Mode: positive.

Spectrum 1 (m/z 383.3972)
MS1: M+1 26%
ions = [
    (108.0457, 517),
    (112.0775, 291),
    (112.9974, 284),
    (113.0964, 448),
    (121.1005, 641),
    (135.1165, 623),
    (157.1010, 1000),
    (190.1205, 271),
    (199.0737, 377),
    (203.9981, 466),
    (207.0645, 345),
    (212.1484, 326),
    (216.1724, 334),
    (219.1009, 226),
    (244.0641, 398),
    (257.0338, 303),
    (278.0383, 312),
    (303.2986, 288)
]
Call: By mass alone: 157.1010 C12H13+, 135.1165 C10H15+, 121.1005 C9H13+. Ranked ion formulas (unconfirmed): C24H51N2O+ (score 0.10, explains 21%). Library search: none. Observed at 13.8 min. Collision energy 28.

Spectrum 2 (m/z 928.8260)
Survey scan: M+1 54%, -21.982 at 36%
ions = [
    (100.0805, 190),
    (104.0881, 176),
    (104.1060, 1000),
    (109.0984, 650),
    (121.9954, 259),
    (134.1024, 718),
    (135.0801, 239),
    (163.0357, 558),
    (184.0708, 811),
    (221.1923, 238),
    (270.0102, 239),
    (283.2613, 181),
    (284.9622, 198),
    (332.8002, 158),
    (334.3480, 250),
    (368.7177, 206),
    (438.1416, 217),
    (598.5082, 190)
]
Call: By mass alone: 135.0801 C9H11O+, 104.1060 C5H14NO+. No formula scored well. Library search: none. Observed at 13.7 min. Collision energy 72.

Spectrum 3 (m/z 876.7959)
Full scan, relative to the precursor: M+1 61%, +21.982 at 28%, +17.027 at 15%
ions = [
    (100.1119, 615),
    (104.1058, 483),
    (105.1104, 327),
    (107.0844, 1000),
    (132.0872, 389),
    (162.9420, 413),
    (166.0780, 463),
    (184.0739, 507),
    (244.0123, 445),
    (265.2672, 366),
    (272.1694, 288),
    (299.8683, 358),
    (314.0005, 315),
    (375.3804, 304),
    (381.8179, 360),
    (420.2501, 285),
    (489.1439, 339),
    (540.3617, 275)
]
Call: By mass alone: 107.0844 C8H11+, 104.1058 C5H14NO+, 100.1119 C6H14N+. No formula scored well. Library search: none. Observed at 13.6 min. Collision energy 68.

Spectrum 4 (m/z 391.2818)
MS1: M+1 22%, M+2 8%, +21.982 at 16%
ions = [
    (111.0406, 71),
    (113.0581, 167, "C6H9O2+"),
    (115.0728, 65),
    (126.0912, 79),
    (147.1119, 50),
    (149.0227, 1000, "C8H5O3+"),
    (150.0259, 252),
    (151.0830, 59),
    (166.0527, 47),
    (240.8525, 49),
    (250.0910, 41),
    (263.1271, 45, "C15H19O4+ (loss of C9H20)"),
    (307.0623, 41),
    (344.1459, 51),
    (374.2639, 41),
    (389.2446, 69)
]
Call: Tentative composition C24H39O4+. Class: Benzene and substituted derivatives. (p = 0.87). Observed at 13.6 min. Collision energy 29.

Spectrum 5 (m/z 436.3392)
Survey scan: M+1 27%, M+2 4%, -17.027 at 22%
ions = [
    (123.0787, 53),
    (149.0217, 1000, "C8H5O3+"),
    (150.0259, 171),
    (187.1463, 67, "C14H19+"),
    (190.8465, 48),
    (229.1442, 54),
    (303.2297, 59, "C20H31O2+ (loss of C6H15NO2)"),
    (376.1926, 44),
    (393.0943, 50)
]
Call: Tentative composition C26H46NO4+. Class: Benzene and substituted derivatives. (p = 0.81). Observed at 13.8 min. Collision energy 32.

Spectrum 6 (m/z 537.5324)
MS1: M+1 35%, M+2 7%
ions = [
    (281.2926, 76, "C18H37N2+"),
    (282.2773, 1000, "C18H36NO+"),
    (283.2794, 89)
]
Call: [M+H]+ of C34H68N2O2; a weak lead is N-[2-(hexadecanoylamino)ethyl]hexadecanamide, CCCCCCCCCCCCCCCC(=O)NCCNC(=O)CCCCCCCCCCCCCCC or something close to it. Class: Fatty Acyls. (p = 0.67). Observed at 13.8 min. Collision energy 41.
Candidates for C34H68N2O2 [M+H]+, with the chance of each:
  67% N-[2-(hexadecanoylamino)ethyl]hexadecanamide, CCCCCCCCCCCCCCCC(=O)NCCNC(=O)CCCCCCCCCCCCCCC
  3% 2-hexyl-N-[2-(2-hexyldecanoylamino)ethyl]decanamide, CCCCCCCCC(CCCCCC)C(=O)NCCNC(=O)C(CCCCCC)CCCCCCCC
  30% not listed

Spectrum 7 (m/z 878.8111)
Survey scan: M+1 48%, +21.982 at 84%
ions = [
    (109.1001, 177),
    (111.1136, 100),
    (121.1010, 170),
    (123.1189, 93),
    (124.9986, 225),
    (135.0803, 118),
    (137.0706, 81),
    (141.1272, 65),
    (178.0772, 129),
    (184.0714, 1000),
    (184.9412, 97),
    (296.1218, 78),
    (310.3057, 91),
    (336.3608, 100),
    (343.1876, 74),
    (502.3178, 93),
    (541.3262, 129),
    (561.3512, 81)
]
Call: By mass alone: 141.1272 C9H17O+, 137.0706 C7H9N2O+, 135.0803 C9H11O+, 121.1010 C9H13+, 109.1001 C8H13+. No formula scored well. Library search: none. Observed at 13.5 min. Collision energy 68.

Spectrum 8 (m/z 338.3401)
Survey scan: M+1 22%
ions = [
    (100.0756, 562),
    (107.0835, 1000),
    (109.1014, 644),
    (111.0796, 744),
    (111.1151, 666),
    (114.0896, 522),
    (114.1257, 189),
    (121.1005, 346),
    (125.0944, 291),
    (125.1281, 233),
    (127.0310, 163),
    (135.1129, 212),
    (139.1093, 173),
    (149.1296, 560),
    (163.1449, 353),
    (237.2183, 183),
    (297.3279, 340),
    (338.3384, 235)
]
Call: Composition C22H44NO+; not identified further. A better scan would help confirm this. Much of the strong signal is not assigned to this ion. Observed at 13.7 min. Collision energy 24.6.

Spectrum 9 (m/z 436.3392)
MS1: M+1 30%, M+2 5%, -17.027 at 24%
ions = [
    (107.0844, 95, "C8H11+"),
    (110.0955, 51, "C7H12N+"),
    (113.0572, 122),
    (149.0224, 1000, "C8H5O3+"),
    (150.0241, 133),
    (157.0001, 57),
    (267.1596, 61),
    (308.1924, 47)
]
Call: Tentative composition C26H46NO4+. Class: Benzene and substituted derivatives. (p = 0.65). Observed at 13.6 min. Collision energy 32.

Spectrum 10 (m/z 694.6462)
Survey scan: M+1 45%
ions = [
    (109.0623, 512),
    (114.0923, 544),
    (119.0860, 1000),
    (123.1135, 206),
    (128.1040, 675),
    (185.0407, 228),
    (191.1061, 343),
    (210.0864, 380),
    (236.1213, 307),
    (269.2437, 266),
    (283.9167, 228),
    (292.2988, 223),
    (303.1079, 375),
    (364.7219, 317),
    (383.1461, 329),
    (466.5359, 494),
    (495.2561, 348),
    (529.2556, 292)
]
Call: Tentative composition C47H84NO2+. A better scan would help confirm this. Much of the strong signal is not assigned to this ion. Observed at 13.7 min. Collision energy 53.

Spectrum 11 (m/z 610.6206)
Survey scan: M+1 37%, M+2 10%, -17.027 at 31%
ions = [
    (174.0895, 83),
    (195.0643, 53),
    (281.2938, 82, "C18H37N2+"),
    (282.2779, 988, "C18H36NO+"),
    (309.3247, 41, "C20H41N2+"),
    (310.3079, 1000, "C20H40NO+")
]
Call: Tentative composition C38H80N3O2+. Another ion of the same compound would help confirm this. (p = 0.88). Observed at 13.8 min. Collision energy 46.

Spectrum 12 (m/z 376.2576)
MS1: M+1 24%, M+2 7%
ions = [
    (119.0820, 71),
    (159.1150, 70, "C12H15+"),
    (164.1051, 78, "C10H14NO+"),
    (208.1448, 134, "C13H20O2+•"),
    (209.1267, 203, "C11H17N2O2+ (loss of C10H17NO)"),
    (216.0865, 91),
    (218.1279, 165, "C12H16N3O+ (loss of C9H18O2)"),
    (229.0886, 70),
    (275.1717, 99),
    (292.2006, 364, "C16H26N3O2+ (loss of C5H8O)"),
    (293.1856, 223, "C16H25N2O3+ (loss of C5H9N)"),
    (299.1500, 77),
    (302.1830, 676),
    (303.1872, 60),
    (304.1340, 59),
    (330.2029, 65, "C20H28NO3+ (loss of CH6N2)"),
    (343.2191, 70),
    (376.2556, 1000, "precursor")
]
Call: Tentative composition C21H34N3O3+. This spectrum alone may not be enough to confirm it. (p = 0.76). Observed at 13.8 min. Collision energy 28.
Candidates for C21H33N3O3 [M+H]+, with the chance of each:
  38% CC(C)(C)C(=O)Nc1cc(NC(=O)C(C)(C)C)cc(NC(=O)C(C)(C)C)c1
  3% N-[3,5-bis(2-methylbutanoylamino)phenyl]-2-methylbutanamide, CCC(C)C(=O)Nc1cc(NC(=O)C(C)CC)cc(NC(=O)C(C)CC)c1
  59% not listed

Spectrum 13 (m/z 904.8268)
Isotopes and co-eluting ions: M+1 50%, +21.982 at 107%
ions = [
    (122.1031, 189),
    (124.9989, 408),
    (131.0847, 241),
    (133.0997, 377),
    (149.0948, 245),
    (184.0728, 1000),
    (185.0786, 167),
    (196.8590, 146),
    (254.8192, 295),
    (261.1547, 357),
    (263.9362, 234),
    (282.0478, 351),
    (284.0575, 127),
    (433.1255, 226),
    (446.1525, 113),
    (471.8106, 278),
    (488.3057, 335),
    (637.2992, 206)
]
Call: By mass alone: 133.0997 C10H13+, 131.0847 C10H11+. No formula scored well. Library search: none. Observed at 13.7 min. Collision energy 70.

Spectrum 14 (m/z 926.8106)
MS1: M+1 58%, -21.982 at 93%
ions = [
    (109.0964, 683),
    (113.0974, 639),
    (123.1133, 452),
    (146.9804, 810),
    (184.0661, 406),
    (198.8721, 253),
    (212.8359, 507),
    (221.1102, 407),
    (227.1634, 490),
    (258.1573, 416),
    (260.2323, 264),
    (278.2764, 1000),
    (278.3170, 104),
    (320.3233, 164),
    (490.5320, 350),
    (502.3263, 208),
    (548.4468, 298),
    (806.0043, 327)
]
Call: Composition C59H108NO6+; not identified further. Much of the strong signal is not assigned to this ion. Observed at 13.7 min. Collision energy 72.

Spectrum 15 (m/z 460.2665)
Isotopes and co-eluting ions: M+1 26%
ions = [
    (107.0847, 212, "C8H11+"),
    (111.0409, 58),
    (119.0853, 1000, "C9H11+"),
    (120.0871, 65),
    (135.0809, 163),
    (136.0812, 80),
    (163.1109, 44, "C11H15O+"),
    (199.1085, 84),
    (202.1667, 75),
    (225.2053, 44)
]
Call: Tentative composition C26H38NO6+. A better scan would help confirm this. (p = 0.86). Observed at 13.5 min. Collision energy 34.

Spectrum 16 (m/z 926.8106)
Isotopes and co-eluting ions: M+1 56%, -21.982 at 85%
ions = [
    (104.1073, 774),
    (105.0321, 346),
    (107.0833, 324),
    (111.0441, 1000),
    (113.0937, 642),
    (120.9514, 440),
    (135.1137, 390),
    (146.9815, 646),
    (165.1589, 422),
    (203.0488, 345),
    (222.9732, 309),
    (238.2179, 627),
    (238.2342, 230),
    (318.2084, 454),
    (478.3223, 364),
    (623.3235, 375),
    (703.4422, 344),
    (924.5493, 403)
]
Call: Composition C59H108NO6+; not identified further. Much of the strong signal is not assigned to this ion. Observed at 13.8 min. Collision energy 72.

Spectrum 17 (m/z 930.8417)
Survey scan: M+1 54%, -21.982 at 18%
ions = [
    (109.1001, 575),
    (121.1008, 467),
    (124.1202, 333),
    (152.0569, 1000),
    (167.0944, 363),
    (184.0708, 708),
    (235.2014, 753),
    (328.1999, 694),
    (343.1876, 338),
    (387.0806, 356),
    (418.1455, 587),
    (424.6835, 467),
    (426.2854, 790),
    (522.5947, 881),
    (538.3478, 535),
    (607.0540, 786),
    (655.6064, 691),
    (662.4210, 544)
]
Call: By mass alone: 121.1008 C9H13+, 109.1001 C8H13+. No formula scored well. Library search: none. Observed at 13.7 min. Collision energy 72.

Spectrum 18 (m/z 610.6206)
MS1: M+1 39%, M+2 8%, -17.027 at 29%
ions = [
    (174.0891, 60),
    (195.0612, 131),
    (281.2924, 49, "C18H37N2+"),
    (282.2775, 824, "C18H36NO+"),
    (283.2784, 42),
    (309.3240, 126, "C20H41N2+"),
    (310.3074, 1000, "C20H40NO+")
]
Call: Tentative composition C38H80N3O2+. Another ion of the same compound would help confirm this. (p = 0.89). Observed at 13.6 min. Collision energy 46.

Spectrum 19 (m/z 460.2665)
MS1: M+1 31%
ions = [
    (107.0849, 129, "C8H11+"),
    (111.0443, 49, "C6H7O2+"),
    (119.0852, 1000, "C9H11+"),
    (120.0879, 98),
    (129.0536, 138, "C6H9O3+"),
    (135.0801, 383, "C9H11O+"),
    (136.0822, 65)
]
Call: Tentative composition C26H38NO6+. (p = 0.72). Observed at 13.7 min. Collision energy 34.

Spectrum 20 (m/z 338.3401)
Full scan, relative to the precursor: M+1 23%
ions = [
    (100.0755, 1000, "C5H10NO+"),
    (107.0863, 353),
    (109.1005, 330, "C8H13+"),
    (111.0832, 225),
    (111.1164, 195, "C8H15+"),
    (114.0917, 669),
    (121.1008, 357, "C9H13+"),
    (123.1153, 390, "C9H15+"),
    (125.1310, 150, "C9H17+"),
    (128.1065, 552, "C7H14NO+"),
    (135.1169, 858, "C10H15+"),
    (139.1110, 169, "C9H15O+ (loss of C13H29N)"),
    (149.1322, 707, "C11H17+ (loss of C11H27NO)"),
    (153.1232, 179),
    (206.1378, 296),
    (233.2206, 173),
    (296.3291, 308, "C20H42N+ (loss of C2H2O)"),
    (303.3015, 189, "C22H39+ (loss of H2O + NH3)")
]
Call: Ion C22H44NO+, likely [M+H]+ of C22H43NO; structure open. Class: Fatty Acyls. (p = 0.95). Observed at 13.5 min. Collision energy 24.6.

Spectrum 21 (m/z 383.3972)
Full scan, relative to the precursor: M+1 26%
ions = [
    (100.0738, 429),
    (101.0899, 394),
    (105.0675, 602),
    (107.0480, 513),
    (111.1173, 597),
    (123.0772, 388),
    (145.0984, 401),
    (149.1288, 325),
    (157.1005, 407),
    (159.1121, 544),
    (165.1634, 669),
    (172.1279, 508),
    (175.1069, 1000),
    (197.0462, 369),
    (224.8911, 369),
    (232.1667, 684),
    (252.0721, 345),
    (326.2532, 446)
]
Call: By mass alone: 165.1634 C12H21+, 159.1121 C7H15N2O2+, 157.1005 C12H13+. No formula scored well. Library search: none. Observed at 13.6 min. Collision energy 28.

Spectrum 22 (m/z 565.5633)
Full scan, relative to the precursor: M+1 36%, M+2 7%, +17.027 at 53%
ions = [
    (281.2925, 94, "C18H37N2+"),
    (282.2775, 1000, "C18H36NO+"),
    (283.2794, 67),
    (309.3218, 114),
    (310.3075, 930, "C20H40NO+")
]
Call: Likely N-[2-(hexadecanoylamino)ethyl]octadecanamide, CCCCCCCCCCCCCCCCCC(=O)NCCNC(=O)CCCCCCCCCCCCCCC or a close isomer (C36H72N2O2, [M+H]+). (p = 0.72). Observed at 13.7 min. Collision energy 43.
Candidates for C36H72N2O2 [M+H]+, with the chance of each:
  72% N-[2-(hexadecanoylamino)ethyl]octadecanamide, CCCCCCCCCCCCCCCCCC(=O)NCCNC(=O)CCCCCCCCCCCCCCC
  28% not listed

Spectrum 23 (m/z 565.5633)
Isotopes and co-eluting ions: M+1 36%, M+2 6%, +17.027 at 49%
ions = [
    (281.2921, 84, "C18H37N2+"),
    (282.2769, 1000, "C18H36NO+"),
    (283.2806, 145),
    (309.3249, 54, "C20H41N2+"),
    (310.3075, 924, "C20H40NO+"),
    (311.3083, 67)
]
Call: Likely N-[2-(hexadecanoylamino)ethyl]octadecanamide, CCCCCCCCCCCCCCCCCC(=O)NCCNC(=O)CCCCCCCCCCCCCCC or a close isomer (C36H72N2O2, [M+H]+). (p = 0.72). Observed at 13.8 min. Collision energy 43.
Candidates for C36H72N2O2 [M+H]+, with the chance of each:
  72% N-[2-(hexadecanoylamino)ethyl]octadecanamide, CCCCCCCCCCCCCCCCCC(=O)NCCNC(=O)CCCCCCCCCCCCCCC
  28% not listed

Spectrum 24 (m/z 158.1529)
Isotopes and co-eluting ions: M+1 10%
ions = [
    (102.0908, 320, "C5H12NO+ (loss of C4H8)"),
    (103.0934, 86),
    (113.0698, 13),
    (115.0540, 27),
    (116.1052, 35),
    (116.9972, 27),
    (141.0669, 26),
    (143.0508, 22),
    (158.1520, 1000, "precursor")
]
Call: Ion C9H20NO+, likely [M+H]+ of C9H19NO; structure open. A better scan would help confirm this. (p = 0.74). Observed at 13.7 min. Collision energy 10.

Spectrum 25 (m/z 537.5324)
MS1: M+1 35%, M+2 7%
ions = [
    (281.2919, 68),
    (282.2766, 1000, "C18H36NO+"),
    (283.2801, 60)
]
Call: Composition C34H69N2O2+; not identified further. A better scan would help confirm this. (p = 0.98). Observed at 13.5 min. Collision energy 41.

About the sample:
Organism: Homo sapiens
Acquired on: Agilent 6550 QTOF
Clinical group: unexplained infertility
Material: follicular fluid
Method: RPLC positive mode
Sample: sample source: Follicular fluid; fertility status: UI
Data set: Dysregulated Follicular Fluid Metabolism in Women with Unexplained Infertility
